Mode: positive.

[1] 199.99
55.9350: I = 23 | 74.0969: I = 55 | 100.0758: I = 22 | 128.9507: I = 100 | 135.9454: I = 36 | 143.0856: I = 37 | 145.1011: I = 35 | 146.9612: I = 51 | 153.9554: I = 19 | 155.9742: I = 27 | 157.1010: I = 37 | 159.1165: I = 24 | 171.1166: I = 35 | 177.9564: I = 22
Likely iron adduct ion: FeC4H13O3Cl+. RT 196 s.

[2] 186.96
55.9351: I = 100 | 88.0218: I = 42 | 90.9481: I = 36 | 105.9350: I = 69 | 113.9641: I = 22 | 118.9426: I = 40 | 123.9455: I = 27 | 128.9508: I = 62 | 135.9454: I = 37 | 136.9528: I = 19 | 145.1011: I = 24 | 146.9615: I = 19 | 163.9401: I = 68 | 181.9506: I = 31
Reads as inorganic or metal-containing ion. RT 197 s.

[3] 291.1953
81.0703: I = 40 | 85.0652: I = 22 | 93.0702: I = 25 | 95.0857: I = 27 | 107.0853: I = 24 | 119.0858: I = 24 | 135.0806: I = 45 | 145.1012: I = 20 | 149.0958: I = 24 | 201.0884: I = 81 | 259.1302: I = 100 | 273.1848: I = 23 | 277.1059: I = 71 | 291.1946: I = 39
Low-mass fragments fit 135.0806 C9H11O+, 119.0858 C9H11+, 107.0853 C8H11+, 95.0857 C7H11+, 93.0702 C7H9+, 85.0652 C5H9O+, 81.0703 C6H9+. RT 198 s.

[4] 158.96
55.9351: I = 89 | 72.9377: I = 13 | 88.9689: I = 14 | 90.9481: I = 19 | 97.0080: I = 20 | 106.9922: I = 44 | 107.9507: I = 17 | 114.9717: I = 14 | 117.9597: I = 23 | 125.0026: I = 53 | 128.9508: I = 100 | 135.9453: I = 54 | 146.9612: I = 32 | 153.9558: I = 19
Reads as inorganic or metal-containing ion. RT 198 s.

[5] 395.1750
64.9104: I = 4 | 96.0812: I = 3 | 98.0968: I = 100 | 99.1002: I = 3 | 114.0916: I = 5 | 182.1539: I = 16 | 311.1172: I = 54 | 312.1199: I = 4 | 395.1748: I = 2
Low-mass fragments fit 98.0968 C6H12N+. RT 198 s.

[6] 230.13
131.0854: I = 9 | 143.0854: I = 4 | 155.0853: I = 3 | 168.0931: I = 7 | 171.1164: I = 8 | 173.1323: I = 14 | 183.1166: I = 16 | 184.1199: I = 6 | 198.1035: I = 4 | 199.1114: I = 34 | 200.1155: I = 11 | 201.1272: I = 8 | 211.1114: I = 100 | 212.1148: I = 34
Low-mass fragments fit 171.1164 C13H15+, 131.0854 C10H11+. RT 199 s.

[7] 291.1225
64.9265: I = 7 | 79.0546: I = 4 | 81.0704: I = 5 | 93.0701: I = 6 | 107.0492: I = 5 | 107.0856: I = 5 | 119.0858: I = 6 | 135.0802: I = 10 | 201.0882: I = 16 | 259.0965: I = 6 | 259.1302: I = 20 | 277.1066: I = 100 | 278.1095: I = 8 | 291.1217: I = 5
Low-mass fragments fit 119.0858 C9H11+, 107.0856 C8H11+, 93.0701 C7H9+, 81.0704 C6H9+. RT 199 s.

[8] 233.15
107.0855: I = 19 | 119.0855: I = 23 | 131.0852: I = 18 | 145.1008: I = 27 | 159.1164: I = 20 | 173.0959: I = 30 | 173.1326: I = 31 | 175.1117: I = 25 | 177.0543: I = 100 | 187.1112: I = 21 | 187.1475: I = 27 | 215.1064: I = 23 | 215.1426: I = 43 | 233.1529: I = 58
Low-mass fragments fit 107.0855 C8H11+. RT 199 s.

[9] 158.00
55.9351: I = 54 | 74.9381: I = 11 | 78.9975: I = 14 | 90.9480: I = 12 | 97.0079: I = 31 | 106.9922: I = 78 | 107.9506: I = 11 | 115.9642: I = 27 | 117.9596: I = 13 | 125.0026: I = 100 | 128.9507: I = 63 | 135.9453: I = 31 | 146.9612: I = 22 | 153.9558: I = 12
Reads as inorganic or metal-containing ion. RT 199 s.

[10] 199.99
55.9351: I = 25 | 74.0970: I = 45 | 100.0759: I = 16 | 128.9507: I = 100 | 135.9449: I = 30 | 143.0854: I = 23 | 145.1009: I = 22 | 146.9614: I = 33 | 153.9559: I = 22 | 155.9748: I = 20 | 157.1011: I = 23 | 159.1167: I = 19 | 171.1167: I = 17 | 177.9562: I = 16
Likely iron adduct ion: FeC4H13O3Cl+. RT 200 s.

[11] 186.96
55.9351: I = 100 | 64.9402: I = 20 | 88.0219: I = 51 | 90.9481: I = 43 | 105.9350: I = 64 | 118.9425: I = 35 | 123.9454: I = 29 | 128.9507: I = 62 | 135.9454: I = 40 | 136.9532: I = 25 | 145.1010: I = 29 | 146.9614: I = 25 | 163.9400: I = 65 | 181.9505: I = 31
Reads as inorganic or metal-containing ion. RT 200 s.

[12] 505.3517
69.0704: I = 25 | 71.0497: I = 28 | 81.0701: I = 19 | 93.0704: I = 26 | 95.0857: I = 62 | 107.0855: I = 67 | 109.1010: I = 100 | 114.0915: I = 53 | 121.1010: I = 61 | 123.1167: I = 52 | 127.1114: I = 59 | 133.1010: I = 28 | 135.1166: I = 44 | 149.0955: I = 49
Low-mass fragments fit 114.0915 C6H12NO+, 109.1010 C8H13+, 107.0855 C8H11+, 95.0857 C7H11+, 93.0704 C7H9+, 81.0701 C6H9+, 71.0497 C4H7O+, 69.0704 C5H9+. RT 201 s.

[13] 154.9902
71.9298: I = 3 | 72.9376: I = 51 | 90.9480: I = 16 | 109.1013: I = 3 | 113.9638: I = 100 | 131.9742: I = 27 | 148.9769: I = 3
Reads as inorganic or metal-containing ion. RT 201 s.

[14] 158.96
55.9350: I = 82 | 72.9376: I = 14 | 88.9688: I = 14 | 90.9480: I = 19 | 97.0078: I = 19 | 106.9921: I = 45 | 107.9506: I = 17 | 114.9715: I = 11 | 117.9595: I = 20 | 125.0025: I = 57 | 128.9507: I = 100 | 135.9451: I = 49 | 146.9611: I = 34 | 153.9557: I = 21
Reads as inorganic or metal-containing ion. RT 202 s.

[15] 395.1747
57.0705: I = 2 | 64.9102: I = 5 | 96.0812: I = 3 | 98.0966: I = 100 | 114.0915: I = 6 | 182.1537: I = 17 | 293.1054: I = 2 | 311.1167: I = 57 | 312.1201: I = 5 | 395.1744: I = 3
Low-mass fragments fit 114.0915 C6H12NO+, 98.0966 C6H12N+. RT 202 s.

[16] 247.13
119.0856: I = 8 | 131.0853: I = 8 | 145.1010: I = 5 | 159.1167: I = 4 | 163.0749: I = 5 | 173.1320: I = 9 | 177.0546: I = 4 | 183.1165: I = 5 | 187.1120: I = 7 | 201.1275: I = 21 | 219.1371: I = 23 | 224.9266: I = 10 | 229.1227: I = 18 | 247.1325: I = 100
Low-mass fragments fit 119.0856 C9H11+. RT 202 s.

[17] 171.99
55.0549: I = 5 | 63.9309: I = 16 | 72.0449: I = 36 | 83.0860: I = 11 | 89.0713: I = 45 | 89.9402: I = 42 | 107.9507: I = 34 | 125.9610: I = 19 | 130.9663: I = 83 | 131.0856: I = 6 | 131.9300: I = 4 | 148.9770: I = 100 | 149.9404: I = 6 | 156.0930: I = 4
Reads as inorganic or metal-containing ion. RT 203 s.

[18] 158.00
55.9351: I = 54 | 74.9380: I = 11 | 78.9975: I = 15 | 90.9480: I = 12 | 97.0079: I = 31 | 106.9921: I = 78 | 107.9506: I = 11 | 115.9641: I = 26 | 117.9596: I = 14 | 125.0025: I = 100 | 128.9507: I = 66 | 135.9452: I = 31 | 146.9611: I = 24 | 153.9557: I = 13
Reads as inorganic or metal-containing ion. RT 203 s.

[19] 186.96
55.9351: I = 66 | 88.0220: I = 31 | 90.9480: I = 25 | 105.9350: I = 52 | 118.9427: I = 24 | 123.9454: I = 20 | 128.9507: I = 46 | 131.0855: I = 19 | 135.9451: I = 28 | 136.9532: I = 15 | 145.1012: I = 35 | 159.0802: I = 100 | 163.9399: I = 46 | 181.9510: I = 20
Reads as inorganic or metal-containing ion. RT 204 s.

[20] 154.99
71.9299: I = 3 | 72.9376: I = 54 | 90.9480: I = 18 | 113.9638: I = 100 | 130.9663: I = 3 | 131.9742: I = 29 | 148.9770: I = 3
Reads as inorganic or metal-containing ion. RT 205 s.

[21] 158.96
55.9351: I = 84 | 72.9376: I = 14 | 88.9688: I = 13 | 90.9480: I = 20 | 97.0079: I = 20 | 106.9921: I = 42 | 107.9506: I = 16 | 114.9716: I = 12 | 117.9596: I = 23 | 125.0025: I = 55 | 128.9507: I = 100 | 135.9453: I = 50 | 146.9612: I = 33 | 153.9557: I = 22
Reads as inorganic or metal-containing ion. RT 205 s.

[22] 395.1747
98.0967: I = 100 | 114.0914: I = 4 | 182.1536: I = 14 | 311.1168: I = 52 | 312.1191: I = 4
Low-mass fragments fit 98.0967 C6H12N+. RT 206 s.

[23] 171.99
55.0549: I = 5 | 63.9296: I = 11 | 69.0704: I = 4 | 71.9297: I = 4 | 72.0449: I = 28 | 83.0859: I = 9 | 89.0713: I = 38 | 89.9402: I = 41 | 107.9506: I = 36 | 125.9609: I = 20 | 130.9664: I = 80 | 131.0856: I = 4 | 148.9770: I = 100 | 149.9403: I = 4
Reads as inorganic or metal-containing ion. RT 206 s.

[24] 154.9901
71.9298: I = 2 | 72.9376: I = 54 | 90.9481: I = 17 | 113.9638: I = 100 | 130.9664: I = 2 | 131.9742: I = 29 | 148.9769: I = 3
Reads as inorganic or metal-containing ion. RT 208 s.

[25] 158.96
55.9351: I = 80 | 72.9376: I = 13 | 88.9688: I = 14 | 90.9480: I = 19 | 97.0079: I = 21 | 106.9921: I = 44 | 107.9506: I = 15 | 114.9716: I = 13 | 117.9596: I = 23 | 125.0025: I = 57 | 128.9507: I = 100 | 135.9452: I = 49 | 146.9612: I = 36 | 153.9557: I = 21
Reads as inorganic or metal-containing ion. RT 208 s.

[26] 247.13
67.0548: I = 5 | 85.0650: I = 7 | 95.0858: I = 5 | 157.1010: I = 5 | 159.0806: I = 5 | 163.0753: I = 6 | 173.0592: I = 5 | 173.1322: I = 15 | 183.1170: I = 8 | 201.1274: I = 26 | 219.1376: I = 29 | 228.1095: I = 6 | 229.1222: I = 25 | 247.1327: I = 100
Low-mass fragments fit 95.0858 C7H11+, 85.0650 C5H9O+, 67.0548 C5H7+. RT 209 s.

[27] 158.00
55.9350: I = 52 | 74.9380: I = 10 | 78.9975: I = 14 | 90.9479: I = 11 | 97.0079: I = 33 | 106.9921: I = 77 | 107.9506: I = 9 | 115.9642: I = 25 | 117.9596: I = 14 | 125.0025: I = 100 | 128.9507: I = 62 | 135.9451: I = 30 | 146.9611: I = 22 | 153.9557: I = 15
Reads as inorganic or metal-containing ion. RT 210 s.

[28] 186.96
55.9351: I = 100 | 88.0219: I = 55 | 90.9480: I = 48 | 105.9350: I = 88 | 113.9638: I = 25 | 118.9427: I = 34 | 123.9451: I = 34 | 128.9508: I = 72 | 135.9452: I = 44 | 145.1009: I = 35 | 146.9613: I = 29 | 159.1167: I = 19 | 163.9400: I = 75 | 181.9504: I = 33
Reads as inorganic or metal-containing ion. RT 211 s.

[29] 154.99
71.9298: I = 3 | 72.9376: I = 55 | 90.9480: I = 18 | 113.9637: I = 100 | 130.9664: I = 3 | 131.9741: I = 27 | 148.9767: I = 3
Reads as inorganic or metal-containing ion. RT 212 s.

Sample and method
Source: Euphorbiaceae
MS platform: Q-Exactive Plus
Preparation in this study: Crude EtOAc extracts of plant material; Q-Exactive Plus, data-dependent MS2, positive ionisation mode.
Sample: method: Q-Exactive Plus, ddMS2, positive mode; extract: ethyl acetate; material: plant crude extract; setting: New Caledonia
Dataset: New Caledonian Euphorbiaceae part1
